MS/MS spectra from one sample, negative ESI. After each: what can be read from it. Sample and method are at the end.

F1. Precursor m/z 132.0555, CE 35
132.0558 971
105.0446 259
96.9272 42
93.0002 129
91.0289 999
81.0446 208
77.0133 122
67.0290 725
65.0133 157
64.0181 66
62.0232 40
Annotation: Neutral losses: HCN to 105.0446. By mass alone: 105.0446 C6H5N2-, 91.0289 C5H3N2-, 64.0181 C4H2N-. Elutes at 386 s.

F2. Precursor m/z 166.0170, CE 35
166.0173 999 C4H8NO4S- precursor
124.0064 51 C2H6NO3S- taurine
106.9797 144 C2H3O3S- (C2H5NO lost)
102.0549 31 C4H8NO2- (O2S lost)
100.0393 18
80.9640 81 HO3S- (C4H7NO lost)
79.9562 690
58.0286 9
Annotation: Likely N-Acetyltaurine, CC(=O)NCCS(=O)(=O)O (C4H9NO4S, [M-H]-). Class: Organic sulfonic acids and derivatives. (p = 0.74). Elutes at 387 s.
Candidates for C4H9NO4S [M-H]-, with the chance of each: N-Acetyltaurine, CC(=O)NCCS(=O)(=O)O, p=74%; other, p=26%

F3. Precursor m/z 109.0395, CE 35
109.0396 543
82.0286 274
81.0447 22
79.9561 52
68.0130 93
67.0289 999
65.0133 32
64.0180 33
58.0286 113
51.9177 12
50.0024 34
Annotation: Neutral losses: HCN to 82.0286, C2H2O to 67.0289. By mass alone: 82.0286 C4H4NO-, 68.0130 C3H2NO-, 67.0289 C3H3N2-. Elutes at 389 s.

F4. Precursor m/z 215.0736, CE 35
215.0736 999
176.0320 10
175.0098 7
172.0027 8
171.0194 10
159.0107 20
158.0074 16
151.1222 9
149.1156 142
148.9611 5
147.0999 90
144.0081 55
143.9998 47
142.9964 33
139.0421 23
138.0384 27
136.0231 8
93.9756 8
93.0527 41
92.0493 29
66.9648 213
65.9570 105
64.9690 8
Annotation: Unknown. Elutes at 390 s.

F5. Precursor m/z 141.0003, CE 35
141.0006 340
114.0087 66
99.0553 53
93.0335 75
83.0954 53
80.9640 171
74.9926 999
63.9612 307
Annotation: Likely inorganic or metal-containing ion. A better scan would help confirm this. (p = 0.78). Elutes at 390 s.

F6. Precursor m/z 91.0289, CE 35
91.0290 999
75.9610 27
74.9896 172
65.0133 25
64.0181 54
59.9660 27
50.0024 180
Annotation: Neutral losses: HCN to 64.0181. By mass alone: 64.0181 C4H2N-. Elutes at 391 s.

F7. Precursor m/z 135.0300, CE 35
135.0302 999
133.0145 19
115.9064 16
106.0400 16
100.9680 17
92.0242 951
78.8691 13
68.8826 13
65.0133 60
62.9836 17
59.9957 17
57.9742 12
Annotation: Neutral losses: HNCO to 92.0242. By mass alone: 92.0242 C4H2N3-. Elutes at 393 s.

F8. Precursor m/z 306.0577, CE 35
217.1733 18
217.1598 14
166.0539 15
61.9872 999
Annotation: Likely inorganic or metal-containing ion. (p = 0.65). Elutes at 394 s.

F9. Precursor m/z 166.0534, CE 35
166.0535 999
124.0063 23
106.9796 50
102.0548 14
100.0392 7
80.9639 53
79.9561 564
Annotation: Likely inorganic or metal-containing ion. A better scan would help confirm this. (p = 0.78). Elutes at 395 s.

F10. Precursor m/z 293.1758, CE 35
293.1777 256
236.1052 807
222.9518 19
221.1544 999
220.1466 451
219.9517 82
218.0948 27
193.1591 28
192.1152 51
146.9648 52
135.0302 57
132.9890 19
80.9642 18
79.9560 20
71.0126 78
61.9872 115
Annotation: Ion formula C17H25O4-; adduct and structure open. A better scan would help confirm this. Elutes at 397 s.

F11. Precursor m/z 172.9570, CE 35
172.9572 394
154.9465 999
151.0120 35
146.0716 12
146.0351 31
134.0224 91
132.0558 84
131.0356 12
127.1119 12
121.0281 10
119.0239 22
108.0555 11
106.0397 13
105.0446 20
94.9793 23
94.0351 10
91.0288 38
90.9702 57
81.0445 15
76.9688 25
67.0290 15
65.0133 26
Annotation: Likely inorganic or metal-containing ion. A better scan would help confirm this. (p = 0.76). Elutes at 397 s.

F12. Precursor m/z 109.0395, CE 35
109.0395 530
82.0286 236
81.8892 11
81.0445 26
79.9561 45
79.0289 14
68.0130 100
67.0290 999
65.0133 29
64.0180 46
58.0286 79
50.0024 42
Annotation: Neutral losses: HCN to 82.0286, C2H2O to 67.0290. By mass alone: 82.0286 C4H4NO-, 68.0130 C3H2NO-, 67.0290 C3H3N2-. Elutes at 400 s.

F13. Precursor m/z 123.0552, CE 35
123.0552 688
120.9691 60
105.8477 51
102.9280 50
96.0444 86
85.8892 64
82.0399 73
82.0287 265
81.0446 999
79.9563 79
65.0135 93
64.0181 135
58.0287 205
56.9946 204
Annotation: Neutral losses: C2H2O to 81.0446. By mass alone: 96.0444 C5H6NO-, 82.0399 C3H4N3-, 82.0287 C4H4NO-, 81.0446 C4H5N2-, 64.0181 C4H2N-. The spectrum may be mixed. Elutes at 402 s.

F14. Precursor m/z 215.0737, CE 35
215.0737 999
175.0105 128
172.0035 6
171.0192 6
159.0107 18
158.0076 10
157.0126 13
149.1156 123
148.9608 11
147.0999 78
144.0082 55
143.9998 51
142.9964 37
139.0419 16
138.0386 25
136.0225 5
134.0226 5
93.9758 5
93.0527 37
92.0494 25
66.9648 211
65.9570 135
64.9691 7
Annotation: No confident match or formula. Elutes at 402 s.

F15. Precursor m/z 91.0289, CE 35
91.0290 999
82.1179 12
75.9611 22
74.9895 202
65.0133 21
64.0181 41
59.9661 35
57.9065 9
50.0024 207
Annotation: Neutral losses: HCN to 64.0181. By mass alone: 64.0181 C4H2N-. Elutes at 403 s.

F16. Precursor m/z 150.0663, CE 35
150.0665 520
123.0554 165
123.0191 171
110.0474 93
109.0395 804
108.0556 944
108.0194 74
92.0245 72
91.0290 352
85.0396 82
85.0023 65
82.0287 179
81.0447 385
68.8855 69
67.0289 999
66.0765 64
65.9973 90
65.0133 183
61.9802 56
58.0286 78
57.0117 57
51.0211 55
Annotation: Neutral losses: C2H2O to 108.0556. By mass alone: 123.0554 C6H7N2O-, 109.0395 C5H5N2O-, 108.0556 C5H6N3-, 108.0194 C4H2N3O-, 92.0245 C4H2N3-, 91.0290 C5H3N2-, 82.0287 C4H4NO-, 81.0447 C4H5N2-, 67.0289 C3H3N2-. Elutes at 403 s.

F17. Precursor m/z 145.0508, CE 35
145.0512 310 C7H5N4- precursor
118.0399 999 C6H4N3- (HCN lost)
100.9247 113
99.0803 86
86.0891 71
77.0133 107 C4HN2- (C3H4N2 lost)
65.0133 64 C3HN2- (C4H4N2 lost)
64.0180 67 C4H2N- (C3H3N3 lost)
50.9773 80
Annotation: C7H5N4-; most likely C7H6N4 as [M-H]-. No structure assigned. (p = 0.79). Elutes at 404 s.

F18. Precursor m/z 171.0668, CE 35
171.0668 999 C9H7N4- precursor
144.0557 361 C8H6N3- (HCN lost)
137.0429 35
136.0987 39
130.0399 196 C7H4N3- (C2H3N lost)
129.0451 64 C8H5N2- (CH2N2 lost)
127.1116 36
127.0755 87
117.0448 60 C7H5N2- (C2H2N2 lost)
116.9691 38
106.0398 54 C5H4N3- (C4H3N lost)
105.0446 160 C6H5N2- (C3H2N2 lost)
96.9589 376
89.0133 242
81.0444 53
75.0546 45
71.9654 44
65.0133 324 C3HN2-
61.0581 37
Annotation: Tentative composition C9H7N4-. The call may need more than this one scan. (p = 0.53). Elutes at 405 s.
Candidates for C9H8N4 [M-H]-, with the chance of each: 2-(2-phenylhydrazinyl)propanedinitrile, N#CC(C#N)NNc1ccccc1, p=9%; CC(CC(C#N)C#N)C(C#N)C#N (in silico), p=3%; 2-ethylpropane-1,1,3,3-tetracarbonitrile, CCC(C(C#N)C#N)C(C#N)C#N, p=3%; other, p=85%

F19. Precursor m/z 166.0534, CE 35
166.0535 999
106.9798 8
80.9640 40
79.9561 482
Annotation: Likely inorganic or metal-containing ion. A better scan would help confirm this. (p = 0.78). Elutes at 406 s.

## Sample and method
MS platform: Q Exactive
Study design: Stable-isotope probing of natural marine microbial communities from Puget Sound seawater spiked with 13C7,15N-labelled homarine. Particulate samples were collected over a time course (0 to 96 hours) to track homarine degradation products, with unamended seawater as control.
Run details: material: standard mix of compounds in water; run type: standard; method: HILIC negative mode DDA; chromatography: HILIC; SeQuant ZIC- pHILIC (150 x 2.1mm,5um); sample source: Standards
Data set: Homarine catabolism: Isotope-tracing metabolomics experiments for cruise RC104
